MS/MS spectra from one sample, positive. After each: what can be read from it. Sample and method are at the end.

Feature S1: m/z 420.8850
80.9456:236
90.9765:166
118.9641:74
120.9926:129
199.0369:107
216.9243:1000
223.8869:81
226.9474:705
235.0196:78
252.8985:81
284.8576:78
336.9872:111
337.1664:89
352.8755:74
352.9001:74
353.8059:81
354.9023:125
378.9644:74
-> Likely inorganic or metal-containing ion. This scan alone may not settle the call. Observed at 13.5 min.

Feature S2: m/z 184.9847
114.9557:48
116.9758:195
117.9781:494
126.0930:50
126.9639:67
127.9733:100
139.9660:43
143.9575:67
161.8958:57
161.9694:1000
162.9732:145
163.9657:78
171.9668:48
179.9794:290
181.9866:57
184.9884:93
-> Likely inorganic or metal-containing ion. Observed at 12.9 min.

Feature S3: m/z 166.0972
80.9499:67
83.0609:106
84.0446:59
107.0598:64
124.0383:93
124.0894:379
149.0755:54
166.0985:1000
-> Best ion formula, uncertain: C8H12N3O+. Observed at 13.4 min.

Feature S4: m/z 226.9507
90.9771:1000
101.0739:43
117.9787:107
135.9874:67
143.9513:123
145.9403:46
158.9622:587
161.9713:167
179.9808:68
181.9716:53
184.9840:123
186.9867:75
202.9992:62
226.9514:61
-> Likely inorganic or metal-containing ion. Observed at 13.2 min.

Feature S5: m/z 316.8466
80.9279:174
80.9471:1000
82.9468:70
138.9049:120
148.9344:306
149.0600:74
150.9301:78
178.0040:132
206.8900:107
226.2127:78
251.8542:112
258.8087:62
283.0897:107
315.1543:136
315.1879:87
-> Likely inorganic or metal-containing ion. This scan alone may not settle the call. Observed at 13.0 min.

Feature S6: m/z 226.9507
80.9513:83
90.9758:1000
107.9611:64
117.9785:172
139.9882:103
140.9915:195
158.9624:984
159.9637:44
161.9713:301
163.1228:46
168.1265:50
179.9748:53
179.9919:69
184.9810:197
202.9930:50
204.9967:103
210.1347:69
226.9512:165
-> Likely inorganic or metal-containing ion. Observed at 13.1 min.

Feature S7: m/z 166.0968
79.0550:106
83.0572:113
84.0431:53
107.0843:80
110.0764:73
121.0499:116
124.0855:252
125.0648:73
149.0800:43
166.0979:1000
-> Best ion formula, uncertain: C8H12N3O+. This scan alone may not settle the call. Observed at 13.1 min.

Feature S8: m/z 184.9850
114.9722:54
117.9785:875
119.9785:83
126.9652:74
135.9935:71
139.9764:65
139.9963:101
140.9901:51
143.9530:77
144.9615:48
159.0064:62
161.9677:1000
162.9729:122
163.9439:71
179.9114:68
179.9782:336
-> Likely inorganic or metal-containing ion. Observed at 12.9 min.

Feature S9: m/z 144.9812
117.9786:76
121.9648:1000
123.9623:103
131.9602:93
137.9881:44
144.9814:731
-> Likely inorganic or metal-containing ion. Observed at 13.5 min.

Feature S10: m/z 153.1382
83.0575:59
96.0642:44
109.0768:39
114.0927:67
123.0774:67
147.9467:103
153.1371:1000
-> Best ion formula, uncertain: C9H17N2+. This scan alone may not settle the call. Observed at 13.1 min.

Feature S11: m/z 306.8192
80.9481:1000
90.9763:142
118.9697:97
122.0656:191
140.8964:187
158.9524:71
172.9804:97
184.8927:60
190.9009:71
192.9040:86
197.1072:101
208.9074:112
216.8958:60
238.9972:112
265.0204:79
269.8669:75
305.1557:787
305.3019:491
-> Likely inorganic or metal-containing ion. This scan alone may not settle the call. Observed at 12.9 min.

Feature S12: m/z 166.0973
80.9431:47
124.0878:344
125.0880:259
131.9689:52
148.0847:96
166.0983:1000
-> C8H12N3O+; most likely C8H11N3O as [M+H]+. No structure assigned. Observed at 13.4 min.

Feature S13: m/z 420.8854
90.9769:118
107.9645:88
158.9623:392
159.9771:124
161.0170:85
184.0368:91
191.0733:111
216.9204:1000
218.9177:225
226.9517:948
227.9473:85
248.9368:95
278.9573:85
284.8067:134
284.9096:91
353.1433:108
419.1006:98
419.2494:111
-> Likely inorganic or metal-containing ion. This scan alone may not settle the call. Observed at 13.5 min.

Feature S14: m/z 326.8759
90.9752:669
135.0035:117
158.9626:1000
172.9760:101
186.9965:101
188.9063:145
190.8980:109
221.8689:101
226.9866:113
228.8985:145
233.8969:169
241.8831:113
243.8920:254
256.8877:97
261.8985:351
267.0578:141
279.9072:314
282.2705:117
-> Best ion formula, uncertain: C8H4Cl4NaO4+. Much of the strong signal is not assigned to this ion. Observed at 13.0 min.

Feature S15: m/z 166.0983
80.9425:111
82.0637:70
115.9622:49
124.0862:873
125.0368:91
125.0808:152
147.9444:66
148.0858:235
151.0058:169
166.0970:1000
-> C8H12N3O+; most likely C8H11N3O as [M+H]+. No structure assigned. This scan alone may not settle the call. Observed at 13.5 min.
Assigned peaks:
- 124.0862 = C6H10N3+ (loss of C2H2O)
- 148.0858 = C8H10N3+ (loss of H2O)
- 166.0970 = precursor
Candidates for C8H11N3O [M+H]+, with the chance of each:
- 6% N-(2,5-dimethylpyrimidin-4-yl)acetamide, CC(=O)Nc1nc(C)ncc1C (in silico)
- 5% N-(2,6-dimethylpyrimidin-4-yl)acetamide, CC(=O)Nc1cc(C)nc(C)n1 (in silico)
- 5% N-(4,6-dimethylpyrimidin-2-yl)acetamide, CC(=O)Nc1nc(C)cc(C)n1
- 84% other

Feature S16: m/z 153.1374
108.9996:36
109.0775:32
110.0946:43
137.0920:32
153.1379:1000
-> Best ion formula, uncertain: C9H17N2+. This scan alone may not settle the call. Observed at 13.1 min.

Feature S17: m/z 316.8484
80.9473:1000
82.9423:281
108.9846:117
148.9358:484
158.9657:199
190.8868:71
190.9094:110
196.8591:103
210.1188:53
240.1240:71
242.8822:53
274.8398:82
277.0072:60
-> Likely inorganic or metal-containing ion. Observed at 13.0 min.

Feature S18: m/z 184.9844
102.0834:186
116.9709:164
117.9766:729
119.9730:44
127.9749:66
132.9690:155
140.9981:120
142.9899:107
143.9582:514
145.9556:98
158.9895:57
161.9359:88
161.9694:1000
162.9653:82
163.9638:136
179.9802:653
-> Likely inorganic or metal-containing ion. Observed at 13.5 min.

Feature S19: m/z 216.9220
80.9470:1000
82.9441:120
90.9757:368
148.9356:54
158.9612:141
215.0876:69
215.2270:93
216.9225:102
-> Likely salt cluster ion: C2H2O4ClNa4+. Observed at 13.5 min.

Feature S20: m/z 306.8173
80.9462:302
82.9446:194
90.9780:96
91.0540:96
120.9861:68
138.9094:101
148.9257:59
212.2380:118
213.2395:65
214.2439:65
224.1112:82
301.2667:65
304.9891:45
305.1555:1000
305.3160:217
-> Likely inorganic or metal-containing ion. This scan alone may not settle the call. Observed at 12.9 min.

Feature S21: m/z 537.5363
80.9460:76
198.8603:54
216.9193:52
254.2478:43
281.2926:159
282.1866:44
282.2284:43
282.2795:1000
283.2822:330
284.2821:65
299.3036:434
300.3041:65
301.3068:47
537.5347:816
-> Tentatively N-[2-(hexadecanoylamino)ethyl]hexadecanamide, CCCCCCCCCCCCCCCC(=O)NCCNC(=O)CCCCCCCCCCCCCCC or a related isomer (C34H68N2O2, [M+H]+). Likely class: Fatty Acyls. This scan alone may not settle the call. Observed at 12.9 min.
Assigned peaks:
- 254.2478 = C16H32NO+
- 282.2795 = C18H36NO+
- 299.3036 = C18H39N2O+
- 537.5347 = precursor
Candidates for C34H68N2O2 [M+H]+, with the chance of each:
- 66% N-[2-(hexadecanoylamino)ethyl]hexadecanamide, CCCCCCCCCCCCCCCC(=O)NCCNC(=O)CCCCCCCCCCCCCCC
- 34% other

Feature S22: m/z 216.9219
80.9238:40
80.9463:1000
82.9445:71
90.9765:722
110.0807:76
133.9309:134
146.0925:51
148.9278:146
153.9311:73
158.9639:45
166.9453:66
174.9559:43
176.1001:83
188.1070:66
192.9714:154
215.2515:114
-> Likely inorganic or metal-containing ion. Observed at 13.6 min.

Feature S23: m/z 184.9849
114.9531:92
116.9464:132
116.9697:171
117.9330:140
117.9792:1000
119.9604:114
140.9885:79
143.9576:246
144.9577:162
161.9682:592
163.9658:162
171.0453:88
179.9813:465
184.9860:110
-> Likely inorganic or metal-containing ion. Observed at 13.5 min.

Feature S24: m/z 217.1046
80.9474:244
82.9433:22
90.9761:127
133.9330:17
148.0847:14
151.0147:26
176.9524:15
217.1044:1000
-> Likely inorganic or metal-containing ion. Observed at 13.0 min.

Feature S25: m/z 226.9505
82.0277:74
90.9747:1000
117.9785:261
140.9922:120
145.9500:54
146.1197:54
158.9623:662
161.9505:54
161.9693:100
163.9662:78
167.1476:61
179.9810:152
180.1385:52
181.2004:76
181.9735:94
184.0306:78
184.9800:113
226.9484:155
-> Likely inorganic or metal-containing ion. Observed at 13.1 min.

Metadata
Organism or sample type: Mus musculus
Instrument: Bruker impact HD (Q-TOF)
Preparation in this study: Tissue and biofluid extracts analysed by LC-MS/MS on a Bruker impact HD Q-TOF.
Run details: time: embryonic day 17.5
Dataset: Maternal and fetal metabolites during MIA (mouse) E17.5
